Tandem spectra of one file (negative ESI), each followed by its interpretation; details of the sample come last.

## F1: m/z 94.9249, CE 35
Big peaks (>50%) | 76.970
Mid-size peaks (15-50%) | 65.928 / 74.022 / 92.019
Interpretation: Likely inorganic or metal-containing ion. A better scan would help confirm this. Estimated probability 0.78. Retention 22.3 min.

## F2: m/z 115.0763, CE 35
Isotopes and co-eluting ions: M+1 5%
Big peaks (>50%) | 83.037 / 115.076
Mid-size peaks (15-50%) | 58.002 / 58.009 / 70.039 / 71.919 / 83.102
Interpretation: Ion formula probably C6H11O2-. A better scan would help confirm this. Much of the strong signal is not assigned to this ion. Retention 22.3 min.

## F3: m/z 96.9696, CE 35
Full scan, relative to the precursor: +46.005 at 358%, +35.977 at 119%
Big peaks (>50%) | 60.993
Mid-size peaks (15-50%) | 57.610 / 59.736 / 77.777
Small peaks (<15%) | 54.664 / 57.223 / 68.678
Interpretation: Ion formula probably CH2ClO3-. A better scan would help confirm this. Estimated probability 0.88. Retention 22.3 min.
Peaks: 60.993 CHO3- (loss of HCl)
Candidates, with the chance of each: Carbonic acid, O=C(O)O as [M+Cl]- (20%); chloromethanetriol, OC(O)(O)Cl as [M-H]- (9%); none of these (71%)

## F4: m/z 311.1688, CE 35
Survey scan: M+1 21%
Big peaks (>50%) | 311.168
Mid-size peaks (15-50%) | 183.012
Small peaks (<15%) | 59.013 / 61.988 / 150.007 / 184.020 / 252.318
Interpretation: The ion is C17H27O3S-. A better scan would help confirm this. Estimated probability 0.98. Retention 22.3 min.
Peaks: 59.013 C2H3O2-; 183.012 C8H7O3S- (loss of C9H20); 184.020 C8H8O3S-•; 311.168 C17H27O3S- precursor

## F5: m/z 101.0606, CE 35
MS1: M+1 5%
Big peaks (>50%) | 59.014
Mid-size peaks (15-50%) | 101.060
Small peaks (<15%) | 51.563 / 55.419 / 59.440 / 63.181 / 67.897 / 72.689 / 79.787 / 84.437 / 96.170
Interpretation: Ion formula probably C5H9O2-. Estimated probability 0.58. Retention 22.3 min.
Peaks: 59.014 C2H3O2- (loss of C3H6); 101.060 C5H9O2- precursor

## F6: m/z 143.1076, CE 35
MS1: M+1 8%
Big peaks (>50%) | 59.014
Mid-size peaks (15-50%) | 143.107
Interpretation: Likely formula C8H16O2 ([M-H]-, ion C8H15O2-). Estimated probability 0.79. Retention 22.4 min.
Peaks: 59.014 C2H3O2- (loss of C6H12); 143.107 C8H15O2- precursor
Candidates for C8H16O2 [M-H]-, with the chance of each: Hexyl acetate, CCCCCCOC(C)=O (15%); octanoate, CCCCCCCC(=O)O (10%); none of these (75%)

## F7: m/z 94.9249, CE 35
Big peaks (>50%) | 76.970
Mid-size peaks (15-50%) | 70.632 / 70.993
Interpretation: Likely inorganic or metal-containing ion. A better scan would help confirm this. Estimated probability 0.78. Retention 22.4 min.

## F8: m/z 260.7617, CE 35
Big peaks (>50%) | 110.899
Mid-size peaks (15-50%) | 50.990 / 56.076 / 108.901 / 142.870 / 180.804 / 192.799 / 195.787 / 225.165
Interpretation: Likely inorganic or metal-containing ion. Estimated probability 0.65. Retention 22.4 min.

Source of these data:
Organism: Vibrio cholerae
Acquired on: Thermo Fusion Orbitrap
Study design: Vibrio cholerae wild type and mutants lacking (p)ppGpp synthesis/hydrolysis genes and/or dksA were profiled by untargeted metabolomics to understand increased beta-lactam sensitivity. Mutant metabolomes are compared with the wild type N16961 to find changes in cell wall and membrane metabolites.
Material: bacterial cells
Method: hilic neg
Strain: N16961 background
This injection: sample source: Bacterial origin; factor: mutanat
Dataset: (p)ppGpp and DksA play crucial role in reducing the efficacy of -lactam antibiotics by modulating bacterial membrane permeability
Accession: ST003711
